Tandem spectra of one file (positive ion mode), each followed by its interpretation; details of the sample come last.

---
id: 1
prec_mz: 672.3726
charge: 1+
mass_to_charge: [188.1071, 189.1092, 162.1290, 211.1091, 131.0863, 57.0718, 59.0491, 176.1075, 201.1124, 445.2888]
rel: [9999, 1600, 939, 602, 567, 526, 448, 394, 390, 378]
annotation: ["C12H14NO+", null, "C11H16N+", null, "C10H11+", null, "C3H7O+", null, null, null]
Assignment: Ion formula probably C37H54NO10+. It comes off at 8.6 min.

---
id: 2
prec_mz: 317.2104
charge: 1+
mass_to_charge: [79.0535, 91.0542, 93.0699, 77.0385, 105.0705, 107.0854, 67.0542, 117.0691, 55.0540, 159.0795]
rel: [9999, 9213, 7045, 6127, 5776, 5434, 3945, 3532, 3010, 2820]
annotation: ["C6H7+", "C7H7+", "C7H9+", "C6H5+", "C8H9+", "C8H11+", "C5H7+", "C9H9+", "C4H7+", null]
Assignment: Likely formula C20H28O3 ([M+H]+, ion C20H29O3+). It comes off at 8.6 min.

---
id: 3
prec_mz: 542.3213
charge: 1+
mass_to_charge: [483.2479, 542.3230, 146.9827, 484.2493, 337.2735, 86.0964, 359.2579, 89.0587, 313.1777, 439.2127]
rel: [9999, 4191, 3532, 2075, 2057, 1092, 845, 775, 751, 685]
annotation: ["C23H41NaO7P+ loss of C3H9N", "C26H50NNaO7P+ (precursor)", "C2H5NaO4P+", null, null, "C5H12N+", null, null, "C13H30O6P+", null]
Assignment: Likely formula C26H50NO7P ([M+Na]+, ion C26H50NNaO7P+). It comes off at 8.6 min.

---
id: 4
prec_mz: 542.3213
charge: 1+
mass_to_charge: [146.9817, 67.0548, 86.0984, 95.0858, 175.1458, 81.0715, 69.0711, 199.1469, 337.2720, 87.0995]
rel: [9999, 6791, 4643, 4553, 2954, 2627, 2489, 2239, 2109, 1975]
annotation: ["C2H5NaO4P+", "C5H7+", null, "C7H11+", null, null, null, null, "C19H38NaO3+", null]
Assignment: Tentatively the lipid LPC 18:2 (C26H50NO7P, [M+Na]+). This scan alone may not settle the call. It comes off at 8.6 min.

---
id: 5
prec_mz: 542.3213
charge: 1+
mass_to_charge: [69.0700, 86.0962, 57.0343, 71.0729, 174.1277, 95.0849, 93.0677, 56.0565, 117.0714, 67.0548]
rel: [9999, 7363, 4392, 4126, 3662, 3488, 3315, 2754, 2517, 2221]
annotation: ["C5H9+", "C5H12N+", "C3H5O+", null, "C12H16N+", "C7H11+", null, null, null, "C5H7+"]
Assignment: Tentatively the lipid LPC 18:2 (C26H50NO7P, [M+Na]+). This scan alone may not settle the call. It comes off at 8.6 min.

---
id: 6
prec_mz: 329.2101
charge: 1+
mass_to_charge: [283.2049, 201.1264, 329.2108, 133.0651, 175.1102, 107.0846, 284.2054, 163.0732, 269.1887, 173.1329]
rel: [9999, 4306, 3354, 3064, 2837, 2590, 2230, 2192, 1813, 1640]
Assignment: The ion is C21H29O3+. It comes off at 8.6 min.

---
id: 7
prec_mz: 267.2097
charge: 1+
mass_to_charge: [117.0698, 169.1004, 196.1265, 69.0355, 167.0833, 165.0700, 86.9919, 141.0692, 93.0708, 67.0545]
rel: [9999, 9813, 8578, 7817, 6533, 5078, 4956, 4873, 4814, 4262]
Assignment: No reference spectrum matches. Formula: undetermined. By mass alone: 117.0698 C9H9+, 67.0545 C5H7+. It comes off at 8.6 min.

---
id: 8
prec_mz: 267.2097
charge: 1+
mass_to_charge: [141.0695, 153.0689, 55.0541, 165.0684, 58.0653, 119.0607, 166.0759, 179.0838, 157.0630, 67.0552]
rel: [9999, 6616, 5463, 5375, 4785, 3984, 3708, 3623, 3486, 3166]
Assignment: Ion formula probably C20H27+. This scan alone may not settle the call. Much of the strong signal is not assigned to this ion. It comes off at 8.6 min.

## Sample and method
Species: Tolypocladium inflatum
Mass spectrometer: 6545 Q-TOF LC/MS
Preparation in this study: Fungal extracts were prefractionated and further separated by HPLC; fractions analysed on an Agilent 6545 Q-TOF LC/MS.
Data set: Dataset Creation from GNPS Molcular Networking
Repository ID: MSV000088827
